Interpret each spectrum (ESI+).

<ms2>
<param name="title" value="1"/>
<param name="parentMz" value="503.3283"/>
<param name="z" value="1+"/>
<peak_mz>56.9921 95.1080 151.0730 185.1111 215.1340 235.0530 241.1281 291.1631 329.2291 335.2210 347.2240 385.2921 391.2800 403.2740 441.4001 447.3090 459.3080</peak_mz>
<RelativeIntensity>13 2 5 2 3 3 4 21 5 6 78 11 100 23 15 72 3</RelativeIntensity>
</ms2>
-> The ion is C30H48O4P+. This scan alone may not settle the call. Much of the strong signal is not assigned to this ion. Elutes at 18.7 min.

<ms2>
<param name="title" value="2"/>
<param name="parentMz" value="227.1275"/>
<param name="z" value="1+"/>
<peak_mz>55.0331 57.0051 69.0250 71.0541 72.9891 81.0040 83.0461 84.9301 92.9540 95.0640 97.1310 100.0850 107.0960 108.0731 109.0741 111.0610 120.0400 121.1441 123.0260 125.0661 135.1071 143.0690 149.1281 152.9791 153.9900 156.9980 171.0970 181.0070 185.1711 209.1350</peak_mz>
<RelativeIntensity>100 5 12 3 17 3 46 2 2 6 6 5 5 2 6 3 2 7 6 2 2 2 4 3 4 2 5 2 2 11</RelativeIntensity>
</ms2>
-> The ion is C12H19O4+. This scan alone may not settle the call. Much of the strong signal is not assigned to this ion. Elutes at 18.7 min.

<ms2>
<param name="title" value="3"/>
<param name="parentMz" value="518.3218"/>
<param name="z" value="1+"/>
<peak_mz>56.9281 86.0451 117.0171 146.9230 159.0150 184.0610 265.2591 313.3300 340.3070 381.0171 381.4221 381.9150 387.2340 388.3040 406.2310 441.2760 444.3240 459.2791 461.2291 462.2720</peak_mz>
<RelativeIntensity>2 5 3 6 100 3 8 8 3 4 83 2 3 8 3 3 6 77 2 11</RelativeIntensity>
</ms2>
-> Best ion formula, uncertain: C24H50NNaO7P+. Much of the strong signal is not assigned to this ion. Elutes at 18.7 min.

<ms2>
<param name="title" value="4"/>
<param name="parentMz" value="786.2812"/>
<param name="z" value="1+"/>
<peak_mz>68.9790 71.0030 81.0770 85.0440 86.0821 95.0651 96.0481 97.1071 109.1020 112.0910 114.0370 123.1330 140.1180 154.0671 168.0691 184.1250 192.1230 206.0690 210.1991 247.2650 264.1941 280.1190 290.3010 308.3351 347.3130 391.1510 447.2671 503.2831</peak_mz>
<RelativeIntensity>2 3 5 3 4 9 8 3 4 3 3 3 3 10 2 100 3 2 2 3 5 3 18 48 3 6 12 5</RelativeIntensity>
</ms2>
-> Best ion formula, uncertain: C35H48NO19+. Elutes at 18.7 min.
Assigned peaks: 184.1250: C14H16+•; 264.1941: C16H26NO2+; 447.2671: C33H35O+; 503.2831: C25H43O10+

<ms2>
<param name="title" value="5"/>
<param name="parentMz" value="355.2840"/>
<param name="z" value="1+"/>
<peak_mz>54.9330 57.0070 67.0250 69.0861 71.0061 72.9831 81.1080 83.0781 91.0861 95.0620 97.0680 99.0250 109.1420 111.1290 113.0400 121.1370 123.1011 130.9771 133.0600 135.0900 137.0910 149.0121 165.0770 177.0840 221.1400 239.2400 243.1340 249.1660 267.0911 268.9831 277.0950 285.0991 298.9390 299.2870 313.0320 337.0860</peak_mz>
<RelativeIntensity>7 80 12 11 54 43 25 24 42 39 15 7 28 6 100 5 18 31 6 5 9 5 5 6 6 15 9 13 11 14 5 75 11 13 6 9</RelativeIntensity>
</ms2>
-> The ion is C21H39O4+. This scan alone may not settle the call. Much of the strong signal is not assigned to this ion. Elutes at 18.7 min.

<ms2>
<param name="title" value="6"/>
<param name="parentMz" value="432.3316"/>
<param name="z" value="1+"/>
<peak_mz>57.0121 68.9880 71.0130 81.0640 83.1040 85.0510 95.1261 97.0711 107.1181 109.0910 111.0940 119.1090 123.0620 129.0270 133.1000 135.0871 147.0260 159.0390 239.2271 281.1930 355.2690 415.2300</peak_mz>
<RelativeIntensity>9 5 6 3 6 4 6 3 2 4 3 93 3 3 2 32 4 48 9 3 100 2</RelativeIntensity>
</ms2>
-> The ion is C23H46NO6+. This scan alone may not settle the call. Much of the strong signal is not assigned to this ion. Elutes at 18.7 min.

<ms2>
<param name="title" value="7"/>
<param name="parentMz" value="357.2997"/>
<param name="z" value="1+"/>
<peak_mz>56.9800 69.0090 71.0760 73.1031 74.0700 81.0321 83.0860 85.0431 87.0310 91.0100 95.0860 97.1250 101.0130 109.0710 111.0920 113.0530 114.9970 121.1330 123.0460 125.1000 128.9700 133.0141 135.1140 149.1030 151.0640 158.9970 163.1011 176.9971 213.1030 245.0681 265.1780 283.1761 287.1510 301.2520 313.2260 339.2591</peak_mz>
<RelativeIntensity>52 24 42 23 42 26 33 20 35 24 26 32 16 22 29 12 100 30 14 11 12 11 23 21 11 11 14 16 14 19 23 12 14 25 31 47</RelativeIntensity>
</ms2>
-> Best ion formula, uncertain: C21H41O4+. Much of the strong signal is not assigned to this ion. Elutes at 18.7 min.

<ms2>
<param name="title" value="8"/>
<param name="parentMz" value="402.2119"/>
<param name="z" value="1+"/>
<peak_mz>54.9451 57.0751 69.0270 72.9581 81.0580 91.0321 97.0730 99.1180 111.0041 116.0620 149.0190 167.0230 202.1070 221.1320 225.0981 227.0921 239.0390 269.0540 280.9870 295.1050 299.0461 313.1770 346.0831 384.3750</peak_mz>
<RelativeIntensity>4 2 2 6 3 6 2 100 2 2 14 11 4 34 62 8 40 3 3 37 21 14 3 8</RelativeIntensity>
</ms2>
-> Reads as siloxane background ion. This scan alone may not settle the call. Elutes at 18.7 min.

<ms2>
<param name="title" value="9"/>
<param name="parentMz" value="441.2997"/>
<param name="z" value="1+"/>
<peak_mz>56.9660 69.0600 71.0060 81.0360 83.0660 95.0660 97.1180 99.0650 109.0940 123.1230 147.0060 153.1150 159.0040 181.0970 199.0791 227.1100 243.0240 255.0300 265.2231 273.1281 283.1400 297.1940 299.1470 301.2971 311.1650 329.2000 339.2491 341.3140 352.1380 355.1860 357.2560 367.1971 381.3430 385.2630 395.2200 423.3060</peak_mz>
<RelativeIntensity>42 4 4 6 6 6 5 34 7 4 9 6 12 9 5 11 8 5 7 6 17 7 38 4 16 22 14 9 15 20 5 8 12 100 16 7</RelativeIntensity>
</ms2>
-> Best ion formula, uncertain: C28H41O4+. This scan alone may not settle the call. Much of the strong signal is not assigned to this ion. Elutes at 18.7 min.

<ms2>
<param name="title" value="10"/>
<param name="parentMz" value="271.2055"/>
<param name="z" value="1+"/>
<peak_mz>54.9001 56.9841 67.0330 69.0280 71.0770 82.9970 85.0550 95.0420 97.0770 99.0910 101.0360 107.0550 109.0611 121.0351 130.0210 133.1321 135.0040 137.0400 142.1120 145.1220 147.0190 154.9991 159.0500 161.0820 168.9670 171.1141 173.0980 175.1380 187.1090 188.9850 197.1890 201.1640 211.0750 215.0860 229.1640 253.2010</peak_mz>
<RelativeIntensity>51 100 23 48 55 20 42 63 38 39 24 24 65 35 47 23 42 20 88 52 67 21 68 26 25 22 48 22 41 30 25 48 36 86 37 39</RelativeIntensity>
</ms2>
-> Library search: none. Formula: undetermined. Elutes at 18.8 min.

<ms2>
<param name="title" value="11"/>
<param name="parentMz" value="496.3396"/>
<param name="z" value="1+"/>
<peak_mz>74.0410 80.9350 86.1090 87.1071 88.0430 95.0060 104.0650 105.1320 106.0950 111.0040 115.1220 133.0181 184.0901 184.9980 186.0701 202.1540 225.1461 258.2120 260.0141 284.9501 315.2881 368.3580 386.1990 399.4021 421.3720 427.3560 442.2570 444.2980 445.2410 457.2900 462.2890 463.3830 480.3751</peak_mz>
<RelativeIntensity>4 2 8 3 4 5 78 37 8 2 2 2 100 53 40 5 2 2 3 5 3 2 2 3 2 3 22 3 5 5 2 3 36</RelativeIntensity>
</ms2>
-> Best ion formula, uncertain: C24H51NO7P+. This scan alone may not settle the call. Much of the strong signal is not assigned to this ion. Elutes at 18.8 min.

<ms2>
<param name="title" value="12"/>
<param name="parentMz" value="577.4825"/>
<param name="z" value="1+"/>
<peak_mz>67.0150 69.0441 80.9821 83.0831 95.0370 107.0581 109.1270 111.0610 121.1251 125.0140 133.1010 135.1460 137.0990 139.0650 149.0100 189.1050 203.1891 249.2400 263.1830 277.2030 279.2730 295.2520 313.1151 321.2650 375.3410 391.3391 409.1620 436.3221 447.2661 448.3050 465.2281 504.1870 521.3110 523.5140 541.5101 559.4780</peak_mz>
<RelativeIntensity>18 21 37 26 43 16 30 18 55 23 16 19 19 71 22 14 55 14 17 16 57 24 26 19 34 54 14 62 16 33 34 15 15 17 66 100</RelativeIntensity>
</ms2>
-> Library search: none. Formula: undetermined. Elutes at 18.8 min.

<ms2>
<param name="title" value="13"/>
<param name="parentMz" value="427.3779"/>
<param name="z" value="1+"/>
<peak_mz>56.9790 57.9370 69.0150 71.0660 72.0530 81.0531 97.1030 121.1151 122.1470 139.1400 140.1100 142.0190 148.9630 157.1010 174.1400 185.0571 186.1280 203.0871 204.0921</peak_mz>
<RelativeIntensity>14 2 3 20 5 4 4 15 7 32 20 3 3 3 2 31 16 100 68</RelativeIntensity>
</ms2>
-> The ion is C26H51O4+. This scan alone may not settle the call. Elutes at 18.8 min.

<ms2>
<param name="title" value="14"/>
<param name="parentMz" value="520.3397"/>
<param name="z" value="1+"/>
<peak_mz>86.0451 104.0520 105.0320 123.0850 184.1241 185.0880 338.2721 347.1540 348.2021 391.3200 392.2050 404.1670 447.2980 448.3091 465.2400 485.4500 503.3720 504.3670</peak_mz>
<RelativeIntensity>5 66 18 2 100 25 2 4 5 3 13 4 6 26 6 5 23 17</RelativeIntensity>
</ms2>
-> The ion is C26H51NO7P+. This scan alone may not settle the call. Much of the strong signal is not assigned to this ion. Elutes at 18.8 min.

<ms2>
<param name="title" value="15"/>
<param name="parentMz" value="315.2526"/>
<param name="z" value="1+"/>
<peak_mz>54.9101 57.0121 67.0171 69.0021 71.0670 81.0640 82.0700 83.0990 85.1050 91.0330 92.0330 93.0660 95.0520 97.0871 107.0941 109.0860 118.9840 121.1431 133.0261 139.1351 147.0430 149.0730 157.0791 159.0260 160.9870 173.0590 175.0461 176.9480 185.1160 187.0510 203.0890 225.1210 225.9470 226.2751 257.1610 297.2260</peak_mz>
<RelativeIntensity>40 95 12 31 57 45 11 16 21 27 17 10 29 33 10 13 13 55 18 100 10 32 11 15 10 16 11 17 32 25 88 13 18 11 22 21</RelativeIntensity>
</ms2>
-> Best ion formula, uncertain: C18H35O4+. This scan alone may not settle the call. Much of the strong signal is not assigned to this ion. Elutes at 18.8 min.

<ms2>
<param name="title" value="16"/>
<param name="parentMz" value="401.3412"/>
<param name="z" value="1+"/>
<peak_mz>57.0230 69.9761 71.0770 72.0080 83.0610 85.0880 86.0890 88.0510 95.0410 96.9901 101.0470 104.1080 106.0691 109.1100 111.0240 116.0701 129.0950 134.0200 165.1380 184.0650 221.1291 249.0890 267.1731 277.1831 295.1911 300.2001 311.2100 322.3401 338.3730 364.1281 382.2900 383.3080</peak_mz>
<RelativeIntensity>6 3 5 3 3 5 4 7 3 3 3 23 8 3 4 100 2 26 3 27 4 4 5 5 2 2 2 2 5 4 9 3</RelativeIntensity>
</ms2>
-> The ion is C27H45O2+. This scan alone may not settle the call. Much of the strong signal is not assigned to this ion. Elutes at 18.8 min.

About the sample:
Source: Homo sapiens
Instrument: Orbitrap Eclipse
Preparation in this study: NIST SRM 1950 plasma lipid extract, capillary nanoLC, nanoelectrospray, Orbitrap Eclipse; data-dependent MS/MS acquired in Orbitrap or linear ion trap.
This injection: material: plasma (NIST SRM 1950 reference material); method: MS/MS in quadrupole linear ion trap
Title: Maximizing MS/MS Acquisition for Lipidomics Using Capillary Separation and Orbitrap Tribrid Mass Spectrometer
Tags: lipidomics, nanoLC, tribrid instrument
MassIVE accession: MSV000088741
